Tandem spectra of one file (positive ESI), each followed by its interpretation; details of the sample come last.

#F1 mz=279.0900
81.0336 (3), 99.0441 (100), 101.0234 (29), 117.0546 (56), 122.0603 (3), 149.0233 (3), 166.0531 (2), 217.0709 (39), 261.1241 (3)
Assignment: Low-mass fragments fit 117.0546 C5H9O3+, 101.0234 C4H5O3+, 99.0441 C5H7O2+. Candidate ion formulas, none certain: C11H19O6S+, score 0.48. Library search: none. Eluted at 0.9 min.

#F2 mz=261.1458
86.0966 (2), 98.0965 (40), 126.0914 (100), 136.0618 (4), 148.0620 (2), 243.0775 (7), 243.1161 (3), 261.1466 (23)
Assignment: Low-mass fragments fit 126.0914 C7H12NO+, 98.0965 C6H12N+. No confident formula. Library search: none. Eluted at 3.2 min.

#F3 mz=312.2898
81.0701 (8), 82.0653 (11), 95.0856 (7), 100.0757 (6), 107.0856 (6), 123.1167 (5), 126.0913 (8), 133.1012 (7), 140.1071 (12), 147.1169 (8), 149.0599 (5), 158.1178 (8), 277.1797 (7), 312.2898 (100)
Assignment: Candidate ion formulas, none certain: C19H38NO2+, score 0.72. The first would be C19H37NO2 as [M+H]+. Assuming C19H38NO2+: fragments: 158.1178 C8H16NO2+, 147.1169 C11H15+, 140.1071 C8H14NO+, 133.1012 C10H13+, 126.0913 C7H12NO+, 123.1167 C9H15+, 107.0856 C8H11+, 100.0757 C5H10NO+, 95.0856 C7H11+, 82.0653 C5H8N+, 81.0701 C6H9+. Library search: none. Eluted at 7.8 min.

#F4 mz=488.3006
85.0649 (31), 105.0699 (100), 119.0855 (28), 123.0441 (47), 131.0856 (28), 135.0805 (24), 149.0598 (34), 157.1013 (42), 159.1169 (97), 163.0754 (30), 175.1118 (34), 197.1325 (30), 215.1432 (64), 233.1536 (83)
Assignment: C28H42NO6+; most likely C28H38O6 as [M+NH4]+. No structure assigned. Estimated probability 0.86. Eluted at 10.7 min.
Peak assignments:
- 85.0649: C5H9O+
- 105.0699: C8H9+
- 119.0855: C9H11+
- 123.0441: C7H7O2+
- 131.0856: C10H11+
- 135.0805: C9H11O+
- 149.0598: C9H9O2+
- 157.1013: C12H13+
- 159.1169: C12H15+
- 163.0754: C10H11O2+
- 175.1118: C12H15O+
- 197.1325: C15H17+
- 215.1432: C15H19O+
- 233.1536: C15H21O2+

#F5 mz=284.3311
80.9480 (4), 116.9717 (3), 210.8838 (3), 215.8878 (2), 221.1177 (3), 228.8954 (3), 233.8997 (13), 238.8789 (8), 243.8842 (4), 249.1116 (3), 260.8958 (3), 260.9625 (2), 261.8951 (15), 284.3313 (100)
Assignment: Ion formula probably C19H42N+. Eluted at 13.1 min.

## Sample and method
Source given for the study: environmental samples
Acquired on: Q Exactive
Study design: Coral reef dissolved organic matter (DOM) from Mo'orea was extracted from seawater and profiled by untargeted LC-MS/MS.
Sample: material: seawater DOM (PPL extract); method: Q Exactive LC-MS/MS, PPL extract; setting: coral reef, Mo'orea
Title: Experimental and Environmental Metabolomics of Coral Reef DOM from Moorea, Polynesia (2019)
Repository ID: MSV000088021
